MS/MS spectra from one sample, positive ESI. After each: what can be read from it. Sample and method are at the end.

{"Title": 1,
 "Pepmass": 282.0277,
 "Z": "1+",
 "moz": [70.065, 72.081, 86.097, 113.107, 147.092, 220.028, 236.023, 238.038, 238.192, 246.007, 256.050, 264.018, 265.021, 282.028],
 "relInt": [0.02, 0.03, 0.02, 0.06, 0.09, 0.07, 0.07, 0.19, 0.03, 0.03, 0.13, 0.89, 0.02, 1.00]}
Reads as metal adduct ion. Observed at 101 s.

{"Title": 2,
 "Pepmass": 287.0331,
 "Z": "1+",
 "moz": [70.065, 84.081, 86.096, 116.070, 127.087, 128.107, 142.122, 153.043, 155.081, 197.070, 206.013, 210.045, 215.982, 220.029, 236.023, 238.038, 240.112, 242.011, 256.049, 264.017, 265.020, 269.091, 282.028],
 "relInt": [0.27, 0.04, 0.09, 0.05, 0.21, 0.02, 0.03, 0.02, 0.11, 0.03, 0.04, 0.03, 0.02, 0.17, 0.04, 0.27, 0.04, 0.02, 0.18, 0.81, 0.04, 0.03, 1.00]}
Small ions: 86.096 C5H12N+, 70.065 C4H8N+. Commonly read as 70.065 (proline immonium), though other structures fit. Observed at 99 s.

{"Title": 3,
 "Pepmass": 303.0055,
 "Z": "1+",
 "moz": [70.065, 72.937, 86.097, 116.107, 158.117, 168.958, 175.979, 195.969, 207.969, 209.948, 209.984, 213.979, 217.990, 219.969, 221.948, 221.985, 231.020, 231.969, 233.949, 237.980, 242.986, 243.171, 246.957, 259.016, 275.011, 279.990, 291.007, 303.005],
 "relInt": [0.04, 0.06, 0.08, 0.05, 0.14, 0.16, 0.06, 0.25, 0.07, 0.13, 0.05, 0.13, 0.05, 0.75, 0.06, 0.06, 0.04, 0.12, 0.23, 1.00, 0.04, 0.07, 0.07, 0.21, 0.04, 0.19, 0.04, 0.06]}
Reads as inorganic or metal-containing ion. Observed at 101 s.

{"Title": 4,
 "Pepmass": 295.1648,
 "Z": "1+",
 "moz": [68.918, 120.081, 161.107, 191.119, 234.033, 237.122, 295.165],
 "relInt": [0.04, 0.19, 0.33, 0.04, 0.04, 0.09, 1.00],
 "assignment": ["", "C8H10N+", "C10H13N2+", "", "", "", "C15H23N2O4+ precursor"]}
Likely H-Tyr-Leu-OH, CC(C)CC(NC(=O)C(N)Cc1ccc(O)cc1)C(=O)O or a close isomer (C15H22N2O4, [M+H]+). Likely class: Carboxylic acids and derivatives. A better scan would help confirm this. Observed at 108 s.
Chance of each structure for C15H22N2O4 [M+H]+: H-Tyr-Leu-OH, CC(C)CC(NC(=O)C(N)Cc1ccc(O)cc1)C(=O)O 0.36; H-Tyr-Ile-OH, CCC(C)C(NC(=O)C(N)Cc1ccc(O)cc1)C(=O)O 0.08; none of these 0.56

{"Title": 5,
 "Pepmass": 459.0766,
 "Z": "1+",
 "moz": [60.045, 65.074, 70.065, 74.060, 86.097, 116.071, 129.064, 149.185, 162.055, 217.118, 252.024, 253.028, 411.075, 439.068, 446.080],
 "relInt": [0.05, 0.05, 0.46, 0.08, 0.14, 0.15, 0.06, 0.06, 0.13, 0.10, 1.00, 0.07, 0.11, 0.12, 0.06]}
Mass differences fit CH4S to 411.075. Small ions: 116.071 C5H10NO2+, 86.097 C5H12N+, 74.060 C3H8NO+, 70.065 C4H8N+, 60.045 C2H6NO+. Commonly read as 70.065 (proline immonium), though other structures fit. Observed at 106 s.

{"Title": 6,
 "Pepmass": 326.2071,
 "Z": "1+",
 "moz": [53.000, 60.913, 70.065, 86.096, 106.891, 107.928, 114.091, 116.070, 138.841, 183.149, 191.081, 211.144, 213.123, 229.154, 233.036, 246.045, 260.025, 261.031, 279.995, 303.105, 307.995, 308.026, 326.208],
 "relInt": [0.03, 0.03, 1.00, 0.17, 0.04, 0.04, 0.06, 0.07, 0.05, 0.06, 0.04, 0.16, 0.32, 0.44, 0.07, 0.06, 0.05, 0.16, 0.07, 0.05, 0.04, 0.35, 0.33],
 "assignment": ["", "", "C4H8N+", "C5H12N+", "", "", "C6H12NO+", "C5H10NO2+", "", "C10H19N2O+", "", "C11H19N2O2+", "C10H17N2O3+", "C11H21N2O3+ (loss of C5H7NO)", "", "", "", "", "", "", "", "", "C16H28N3O4+ precursor"]}
[M+H]+ of C16H27N3O4; a weak lead is Ile-Pro-Pro, CCC(C)C(N)C(=O)N1CCCC1C(=O)N1CCCC1C(=O)O or something close to it. Likely class: Polypeptides. Observed at 97 s.
Chance of each structure for C16H27N3O4 [M+H]+: Ile-Pro-Pro, CCC(C)C(N)C(=O)N1CCCC1C(=O)N1CCCC1C(=O)O 0.27; Leu-Pro-Pro, CC(C)CC(N)C(=O)N1CCCC1C(=O)N1CCCC1C(=O)O 0.21; none of these 0.52

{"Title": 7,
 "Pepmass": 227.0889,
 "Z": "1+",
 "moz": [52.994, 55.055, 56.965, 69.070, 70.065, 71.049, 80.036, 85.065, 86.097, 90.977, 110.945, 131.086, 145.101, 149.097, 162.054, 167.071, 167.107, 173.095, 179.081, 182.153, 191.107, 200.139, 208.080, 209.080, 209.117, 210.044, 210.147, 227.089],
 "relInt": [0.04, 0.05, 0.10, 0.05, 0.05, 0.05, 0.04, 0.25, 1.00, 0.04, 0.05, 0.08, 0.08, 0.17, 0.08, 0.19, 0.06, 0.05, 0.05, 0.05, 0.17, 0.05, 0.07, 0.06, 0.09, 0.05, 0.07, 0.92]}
Small ions: 85.065 C5H9O+, 70.065 C4H8N+, 69.070 C5H9+. Observed at 94 s.

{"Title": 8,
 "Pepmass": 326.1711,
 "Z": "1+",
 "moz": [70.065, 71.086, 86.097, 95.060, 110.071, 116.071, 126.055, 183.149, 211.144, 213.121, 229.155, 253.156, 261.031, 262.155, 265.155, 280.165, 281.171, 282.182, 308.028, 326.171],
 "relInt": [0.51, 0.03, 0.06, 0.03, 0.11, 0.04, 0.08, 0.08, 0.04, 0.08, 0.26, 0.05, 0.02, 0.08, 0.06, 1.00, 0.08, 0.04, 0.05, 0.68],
 "assignment": ["C4H8N+", "", "C5H12N+", "", "C5H8N3+", "C5H10NO2+", "C6H8NO2+", "C10H19N2O+", "", "", "C11H21N2O3+ (loss of C4H3NO2)", "", "", "C14H20N3O2+ (loss of CH2O2 + H2O)", "C14H21N2O3+ (loss of CH3NO2)", "C14H22N3O3+ (loss of CH2O2)", "", "", "", "C15H24N3O5+ precursor"]}
C15H24N3O5+; most likely C15H23N3O5 as [M+H]+. No structure assigned. Observed at 110 s.

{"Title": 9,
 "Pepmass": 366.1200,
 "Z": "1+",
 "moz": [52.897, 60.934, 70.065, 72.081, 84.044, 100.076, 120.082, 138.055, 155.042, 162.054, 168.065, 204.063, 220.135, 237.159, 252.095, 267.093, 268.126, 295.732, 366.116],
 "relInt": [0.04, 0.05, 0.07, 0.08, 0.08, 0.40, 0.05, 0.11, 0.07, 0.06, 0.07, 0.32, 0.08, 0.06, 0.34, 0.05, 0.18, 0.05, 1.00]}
Small ions: 168.065 C8H10NO3+, 138.055 C7H8NO2+, 100.076 C5H10NO+, 84.044 C4H6NO+, 72.081 C4H10N+, 70.065 C4H8N+. Commonly read as 84.044 (glutamate or glutamine fragment), 70.065 (proline immonium), though other structures fit. Observed at 109 s.

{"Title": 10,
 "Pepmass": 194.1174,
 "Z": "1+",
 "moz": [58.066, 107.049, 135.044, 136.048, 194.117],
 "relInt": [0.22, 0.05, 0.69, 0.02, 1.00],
 "assignment": ["C3H8N+", "C7H7O+ (loss of C4H9NO)", "C8H7O2+ (loss of C3H9N)", "", "C11H16NO2+ precursor"]}
[M]+ of C11H16NO2; a weak lead is (4-carboxyphenyl)methyl-trimethylazanium, C[N+](C)(C)Cc1ccc(C(=O)O)cc1 or something close to it. Observed at 102 s.
Chance of each structure for C11H16NO2 [M]+: (4-carboxyphenyl)methyl-trimethylazanium, C[N+](C)(C)Cc1ccc(C(=O)O)cc1 0.35; (3-carboxyphenyl)methyl-trimethylazanium, C[N+](C)(C)Cc1cccc(C(=O)O)c1 0.06; none of these 0.59

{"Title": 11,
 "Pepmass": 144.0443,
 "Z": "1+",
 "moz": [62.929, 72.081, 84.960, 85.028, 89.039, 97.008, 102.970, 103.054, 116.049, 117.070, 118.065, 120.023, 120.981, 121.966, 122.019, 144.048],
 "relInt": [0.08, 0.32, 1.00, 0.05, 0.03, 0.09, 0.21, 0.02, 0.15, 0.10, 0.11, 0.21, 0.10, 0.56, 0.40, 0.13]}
Ion formula C9H6NO+; adduct and structure open. Another ion of the same compound would help confirm this. Much of the strong signal is not assigned to this ion. Observed at 95 s.

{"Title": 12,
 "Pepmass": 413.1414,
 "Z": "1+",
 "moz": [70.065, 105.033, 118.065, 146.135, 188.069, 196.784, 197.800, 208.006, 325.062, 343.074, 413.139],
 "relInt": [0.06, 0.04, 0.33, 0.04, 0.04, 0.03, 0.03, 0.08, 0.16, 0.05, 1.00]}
Small ions: 118.065 C8H8N+, 70.065 C4H8N+. Commonly read as 70.065 (proline immonium), though other structures fit. Observed at 95 s.

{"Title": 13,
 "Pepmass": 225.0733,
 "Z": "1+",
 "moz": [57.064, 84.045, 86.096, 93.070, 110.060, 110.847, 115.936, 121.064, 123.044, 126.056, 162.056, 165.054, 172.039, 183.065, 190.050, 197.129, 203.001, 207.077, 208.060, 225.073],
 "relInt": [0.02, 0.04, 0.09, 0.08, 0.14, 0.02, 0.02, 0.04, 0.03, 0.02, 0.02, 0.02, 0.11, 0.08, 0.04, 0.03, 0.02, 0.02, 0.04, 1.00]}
Small ions: 121.064 C8H9O+, 93.070 C7H9+, 84.045 C4H6NO+. Commonly read as 84.045 (glutamate or glutamine fragment), though other structures fit. Observed at 110 s.

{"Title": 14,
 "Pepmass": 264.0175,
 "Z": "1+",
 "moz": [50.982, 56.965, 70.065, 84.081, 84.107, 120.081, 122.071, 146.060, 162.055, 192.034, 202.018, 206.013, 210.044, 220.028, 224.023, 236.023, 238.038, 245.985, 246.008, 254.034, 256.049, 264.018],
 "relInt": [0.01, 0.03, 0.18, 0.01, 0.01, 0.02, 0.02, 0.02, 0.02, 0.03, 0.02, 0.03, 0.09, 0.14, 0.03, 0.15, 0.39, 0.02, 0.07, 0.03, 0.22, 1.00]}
Mass differences fit H2O to 246.008, CO to 236.023, CO2 to 220.028. Small ions: 70.065 C4H8N+. Commonly read as 70.065 (proline immonium), though other structures fit. Observed at 100 s.

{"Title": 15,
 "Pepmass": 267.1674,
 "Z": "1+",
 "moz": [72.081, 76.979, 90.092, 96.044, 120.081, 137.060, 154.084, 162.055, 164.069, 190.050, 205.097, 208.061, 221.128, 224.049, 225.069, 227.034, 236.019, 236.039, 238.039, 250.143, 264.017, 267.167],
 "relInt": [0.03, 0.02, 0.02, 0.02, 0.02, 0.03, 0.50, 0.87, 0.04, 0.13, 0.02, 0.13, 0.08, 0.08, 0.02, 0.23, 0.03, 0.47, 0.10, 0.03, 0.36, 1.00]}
Ion formula C12H24N2NaO3+; adduct and structure open. A better scan would help confirm this. Much of the strong signal is not assigned to this ion. Observed at 100 s.

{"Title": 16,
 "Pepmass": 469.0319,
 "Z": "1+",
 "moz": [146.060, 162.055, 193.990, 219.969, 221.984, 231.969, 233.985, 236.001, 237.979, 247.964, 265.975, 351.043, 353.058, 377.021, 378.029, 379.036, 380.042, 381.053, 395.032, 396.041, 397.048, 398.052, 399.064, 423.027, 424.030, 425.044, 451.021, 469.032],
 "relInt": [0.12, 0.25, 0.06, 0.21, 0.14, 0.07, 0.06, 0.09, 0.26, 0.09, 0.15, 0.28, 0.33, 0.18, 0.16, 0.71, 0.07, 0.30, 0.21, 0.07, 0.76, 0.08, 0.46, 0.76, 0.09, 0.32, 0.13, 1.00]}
Mass differences fit H2O to 451.021, CO2 to 425.044, CH2O2 to 423.027, C2H2O3 to 395.032. Observed at 102 s.

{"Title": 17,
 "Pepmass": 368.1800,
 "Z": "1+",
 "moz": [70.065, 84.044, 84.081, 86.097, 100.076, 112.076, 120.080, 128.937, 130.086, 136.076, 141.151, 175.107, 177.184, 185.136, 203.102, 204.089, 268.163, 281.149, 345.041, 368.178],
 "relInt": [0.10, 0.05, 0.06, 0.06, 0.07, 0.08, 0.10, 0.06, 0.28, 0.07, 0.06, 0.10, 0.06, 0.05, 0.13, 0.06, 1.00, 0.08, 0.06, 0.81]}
Small ions: 136.076 C8H10NO+, 130.086 C6H12NO2+, 120.080 C8H10N+, 112.076 C6H10NO+, 100.076 C5H10NO+, 86.097 C5H12N+, 84.081 C5H10N+, 70.065 C4H8N+. Observed at 97 s.

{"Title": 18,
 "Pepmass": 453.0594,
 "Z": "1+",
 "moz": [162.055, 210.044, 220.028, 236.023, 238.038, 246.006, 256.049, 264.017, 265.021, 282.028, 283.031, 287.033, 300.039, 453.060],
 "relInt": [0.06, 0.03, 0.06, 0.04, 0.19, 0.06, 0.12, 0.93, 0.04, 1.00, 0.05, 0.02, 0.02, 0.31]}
Ranked ion formulas (unconfirmed): C18H17N2O10S+ (score 0.63, explains 91%). Top candidate: [M+H]+ of C18H16N2O10S. If C18H17N2O10S+: fragments: 282.028 C8H12NO8S+, 264.017 C8H10NO7S+, 246.006 C8H8NO6S+, 220.028 C7H10NO5S+, 162.055 C9H8NO2+. Observed at 102 s.

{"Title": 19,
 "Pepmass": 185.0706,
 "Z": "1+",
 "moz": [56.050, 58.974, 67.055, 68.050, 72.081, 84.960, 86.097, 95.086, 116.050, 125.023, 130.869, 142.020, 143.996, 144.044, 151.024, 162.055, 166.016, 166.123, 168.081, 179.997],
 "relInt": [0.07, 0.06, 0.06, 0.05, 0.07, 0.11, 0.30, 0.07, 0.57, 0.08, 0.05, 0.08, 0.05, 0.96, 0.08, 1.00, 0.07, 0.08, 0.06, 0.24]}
Small ions: 116.050 C8H6N+, 95.086 C7H11+, 72.081 C4H10N+, 68.050 C4H6N+, 67.055 C5H7+, 56.050 C3H6N+. Observed at 103 s.

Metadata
Organism or sample type: Homo sapiens
MS platform: Q Exactive
Preparation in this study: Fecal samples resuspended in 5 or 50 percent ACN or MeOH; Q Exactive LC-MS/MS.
Sample metadata: extract: 5% methanol; material: feces
Data set: Fecal characterization test dataset
